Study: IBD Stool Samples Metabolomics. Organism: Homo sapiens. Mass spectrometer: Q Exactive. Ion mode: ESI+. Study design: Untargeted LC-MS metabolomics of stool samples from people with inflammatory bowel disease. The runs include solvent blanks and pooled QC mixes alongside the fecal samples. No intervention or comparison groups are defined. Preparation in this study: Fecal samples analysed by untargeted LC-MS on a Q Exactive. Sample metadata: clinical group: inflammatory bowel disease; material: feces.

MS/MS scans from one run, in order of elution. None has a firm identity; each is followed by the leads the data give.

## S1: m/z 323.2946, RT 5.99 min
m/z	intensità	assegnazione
57.0704	4690	C4H9+
62.0605	10000
67.0546	1464	C5H7+
69.0703	3010	C5H9+
71.0859	3589	C5H11+
81.0701	2542	C6H9+
83.0858	3176	C6H11+
85.1014	2524	C6H13+
95.0856	3320	C7H11+
97.1013	3081	C7H13+
109.1015	2015	C8H13+
111.1171	1752	C8H15+
121.1015	1472	C9H13+
123.1171	1368	C9H15+
149.1327	1381	C11H17+
161.1328	1332	C12H17+
165.1277	1281	C11H17O+
179.1434	1235	C12H19O+
Interpretation: Composition C21H39O2+; not identified further. Estimated probability 1.00.

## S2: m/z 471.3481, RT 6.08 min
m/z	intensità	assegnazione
57.0704	672	C4H9+
71.0860	611	C5H11+
89.0599	1604
91.8891	1387
95.0856	1226	C7H11+
109.1015	803	C8H13+
119.0859	1014	C9H11+
121.1015	1031	C9H13+
133.1016	536	C10H13+
159.1172	688	C12H15+
161.1324	552	C12H17+
173.1326	669	C13H17+
205.1236	541	C13H17O2+
233.1915	533	C16H25O+
265.1435	970	C15H21O4+
343.2224	2136
405.1933	1265
471.3472	10000	precursor
Interpretation: Ion formula probably C30H47O4+. Estimated probability 0.79.

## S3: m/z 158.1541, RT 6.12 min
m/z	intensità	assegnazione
55.9350	479
57.0704	558	C4H9+
60.0450	571	C2H6NO+ loss of C7H14
64.9780	591
72.0812	2783	C4H10N+ loss of C5H10O
86.0966	527	C5H12N+ loss of C4H8O
90.9768	7109
91.8884	910
98.0964	2217	C6H12N+ loss of C3H8O
99.0805	736	C6H11O+ loss of C3H9N
102.0916	2585	C5H12NO+ loss of C4H8
112.1122	574	C7H14N+ loss of C2H6O
113.9639	518
114.0917	1809	C6H12NO+ loss of C3H8
115.0951	427
115.1234	929
128.9516	450
158.1542	10000	precursor
Interpretation: Likely formula C9H19NO ([M+H]+, ion C9H20NO+). Estimated probability 0.78.

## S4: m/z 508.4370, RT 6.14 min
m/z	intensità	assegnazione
67.0547	1304	C5H7+
69.0703	1127	C5H9+
79.0546	795	C6H7+
81.0701	1428	C6H9+
91.8884	906
91.8909	955
95.0858	1141	C7H11+
105.0701	961	C8H9+
121.1016	730	C9H13+
149.0965	1555	C10H13O+
165.0914	10000	C10H13O2+
166.0944	1107
168.8505	741
205.0234	867
259.9207	729
352.2512	795
411.3975	739
427.3577	754	C29H47O2+ loss of C2H11NO2
Interpretation: Ion formula probably C31H58NO4+. Estimated probability 0.73.

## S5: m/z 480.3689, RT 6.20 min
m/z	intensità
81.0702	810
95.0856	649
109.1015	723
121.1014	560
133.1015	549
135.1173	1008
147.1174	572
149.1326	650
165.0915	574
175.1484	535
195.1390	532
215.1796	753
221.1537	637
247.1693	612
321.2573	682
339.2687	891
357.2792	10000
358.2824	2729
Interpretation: Ion formula probably C28H50NO5+. Some main peaks are unassigned, so the spectrum may be mixed.

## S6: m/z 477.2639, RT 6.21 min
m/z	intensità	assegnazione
69.0703	1530	C5H9+
80.9478	651
89.0599	894
105.0701	1127	C8H9+
165.0913	5605	C10H13O2+
177.0188	1320	C9H5O4+
191.8980	577
195.0293	4253	C9H7O5+
230.9881	659
233.0811	4111	C13H13O4+
249.0750	620
251.0909	1094
297.0762	6294	C17H13O5+
298.0791	1915
339.9756	614
343.2223	10000
353.1393	4014	C21H21O5+
354.1409	830
Interpretation: Likely formula C30H36O5 ([M+H]+, ion C30H37O5+). This scan alone may not settle the call. Estimated probability 0.90.
Chance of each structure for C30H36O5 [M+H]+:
  CC(C)=CCC1=C(O)C(CC=C(C)C)(CC=C(C)C)C(=O)C2=C1OC(c1ccc(O)cc1)CC2=O: 0.13
  CC(C)=CCCC(C)=CCc1c(O)c(CC=C(C)C)c(O)c2c1OC(c1ccc(O)cc1)CC2=O (in silico): 0.06
  CC(C)=CCCC(C)=CCc1c(O)c(CC=C(C)C)c2c(c1O)C(=O)CC(c1ccc(O)cc1)O2 (in silico): 0.03
  none of these: 0.78

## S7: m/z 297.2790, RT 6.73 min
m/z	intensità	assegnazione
57.0704	3135	C4H9+
67.0546	1639	C5H7+
69.0702	4395	C5H9+
71.0859	2133	C5H11+
81.0701	3313	C6H9+
83.0857	3884	C6H11+
95.0857	4619	C7H11+
97.1014	3518	C7H13+
107.0856	2423	C8H11+
109.1013	1908	C8H13+
111.1170	1823	C8H15+
121.1015	3401	C9H13+
135.1172	4148	C10H15+
149.1328	2551	C11H17+
163.1481	1877	C12H19+
184.8894	10000
247.2421	4185	C18H31+ loss of CH6O2
265.2530	2910	C18H33O+ loss of CH4O
Interpretation: Composition C19H37O2+; not identified further. Estimated probability 0.99.

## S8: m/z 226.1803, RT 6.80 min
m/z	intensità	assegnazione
55.0548	1923	C4H7+
67.0546	2617	C5H7+
69.0702	2590	C5H9+
81.0701	3784	C6H9+
83.0857	4451	C6H11+
90.9767	4900
91.9801	2053
93.0700	2026	C7H9+
95.0856	10000	C7H11+
97.1013	3350	C7H13+
100.1122	3342	C6H14N+
109.1014	7383	C8H13+
119.9755	2439
133.1015	2196	C10H13+ loss of C3H11NO2
137.0970	1627	C9H13O+ loss of C4H11NO
163.9652	3152
175.1484	7480
193.1594	3723
Interpretation: Ion formula probably C13H24NO2+. Estimated probability 0.85.

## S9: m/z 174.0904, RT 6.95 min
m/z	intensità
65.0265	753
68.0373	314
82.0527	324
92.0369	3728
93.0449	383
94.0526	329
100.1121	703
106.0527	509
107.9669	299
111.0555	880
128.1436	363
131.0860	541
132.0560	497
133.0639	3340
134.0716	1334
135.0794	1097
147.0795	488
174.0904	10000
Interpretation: Losses from the precursor: HCN to 147.0795. Fragments with one fitting formula: 134.0716 C7H8N3+, 132.0560 C7H6N3+, 131.0860 C10H11+, 100.1121 C6H14N+. No formula scored well. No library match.

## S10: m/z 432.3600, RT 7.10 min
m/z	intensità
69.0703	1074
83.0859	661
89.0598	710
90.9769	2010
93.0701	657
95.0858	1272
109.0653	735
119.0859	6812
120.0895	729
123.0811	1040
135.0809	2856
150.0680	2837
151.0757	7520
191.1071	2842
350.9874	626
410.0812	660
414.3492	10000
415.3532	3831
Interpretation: Losses from the precursor: H2O to 414.3492. Tentative formulas, best first: C26H46N3O2+ 0.61. The first would be C26H45N3O2 as [M+H]+. If C26H46N3O2+: assigned ions: 414.3492 C26H44N3O+, 191.1071 C12H15O2+, 151.0757 C9H11O2+, 135.0809 C9H11O+, 123.0811 C8H11O+, 119.0859 C9H11+, 109.0653 C7H9O+, 95.0858 C7H11+, 93.0701 C7H9+, 83.0859 C6H11+, 69.0703 C5H9+. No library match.

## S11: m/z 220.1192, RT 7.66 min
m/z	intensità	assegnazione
69.0450	965	C3H5N2+
95.0603	1061	C5H7N2+
97.0762	1453	C5H9N2+
109.0762	1183	C6H9N2+
110.0717	1175	C5H8N3+
111.0920	1781	C6H11N2+
112.0872	2566	C5H10N3+
122.0716	1035	C6H8N3+ loss of C4H6N2O
136.0874	2023	C7H10N3+ loss of C3H4N2O
137.0827	6909	C6H9N4+ loss of C4H5NO
138.1031	1323	C7H12N3+ loss of C3H2N2O
150.1029	983	C8H12N3+ loss of C2H2N2O
161.0824	2310	C8H9N4+ loss of C2H5NO
162.1028	1223	C9H12N3+ loss of CH2N2O
178.1091	3081	C8H12N5+ loss of C2H2O
179.0932	10000	C8H11N4O+ loss of C2H3N
202.1093	1387	C10H12N5+ loss of H2O
220.1192	2272	precursor
Interpretation: Ion formula probably C10H14N5O+. Estimated probability 0.69.

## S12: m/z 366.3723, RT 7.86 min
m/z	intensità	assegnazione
55.0548	371
83.0856	423	C6H11+
88.0757	591	C4H10NO+
102.0914	534	C5H12NO+
136.9751	221
160.0875	204
199.9660	571
212.7502	226
219.9157	241
224.8651	238
232.9531	229
284.2950	10000	C18H38NO+ loss of C6H10
285.2981	1799
305.2371	255
324.3711	219
341.8749	223
363.2081	244
366.3733	8970	precursor
Interpretation: Likely formula C24H47NO ([M+H]+, ion C24H48NO+). This scan alone may not settle the call. Estimated probability 0.91.
Chance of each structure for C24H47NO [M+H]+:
  N-cyclohexyloctadecanamide, CCCCCCCCCCCCCCCCCC(=O)NC1CCCCC1: 0.43
  none of these: 0.57

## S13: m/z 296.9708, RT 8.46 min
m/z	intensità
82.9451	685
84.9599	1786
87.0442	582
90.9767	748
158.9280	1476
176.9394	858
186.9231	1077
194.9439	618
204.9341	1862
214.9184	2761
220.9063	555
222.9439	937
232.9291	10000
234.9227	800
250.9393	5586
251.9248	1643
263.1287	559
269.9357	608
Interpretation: Reads as inorganic or metal-containing ion. Estimated probability 0.80.

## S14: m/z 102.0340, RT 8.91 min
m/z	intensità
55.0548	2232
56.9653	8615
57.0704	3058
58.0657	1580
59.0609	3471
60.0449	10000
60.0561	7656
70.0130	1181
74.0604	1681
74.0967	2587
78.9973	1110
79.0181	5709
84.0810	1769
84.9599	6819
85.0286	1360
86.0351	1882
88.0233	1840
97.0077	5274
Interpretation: No formula scored well. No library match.

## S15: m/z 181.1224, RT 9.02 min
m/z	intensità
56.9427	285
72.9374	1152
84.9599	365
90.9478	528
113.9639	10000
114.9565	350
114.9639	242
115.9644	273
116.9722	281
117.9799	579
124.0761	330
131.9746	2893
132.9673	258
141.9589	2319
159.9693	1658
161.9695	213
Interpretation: Ion formula probably C11H17O2+. The call may need more than this one scan. Some main peaks are unassigned, so the spectrum may be mixed.

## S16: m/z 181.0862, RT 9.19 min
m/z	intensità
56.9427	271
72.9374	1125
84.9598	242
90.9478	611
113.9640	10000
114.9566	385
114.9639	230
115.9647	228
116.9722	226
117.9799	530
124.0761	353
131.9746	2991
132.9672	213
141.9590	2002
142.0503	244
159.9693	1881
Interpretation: Ion formula probably C10H13O3+. Some main peaks are unassigned, so the spectrum may be mixed.

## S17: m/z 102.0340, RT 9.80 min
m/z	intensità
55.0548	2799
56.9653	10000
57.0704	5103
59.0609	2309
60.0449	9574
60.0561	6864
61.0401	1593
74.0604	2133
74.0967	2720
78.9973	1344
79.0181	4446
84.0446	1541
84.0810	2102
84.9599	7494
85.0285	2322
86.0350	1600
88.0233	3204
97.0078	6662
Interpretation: No formula scored well. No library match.
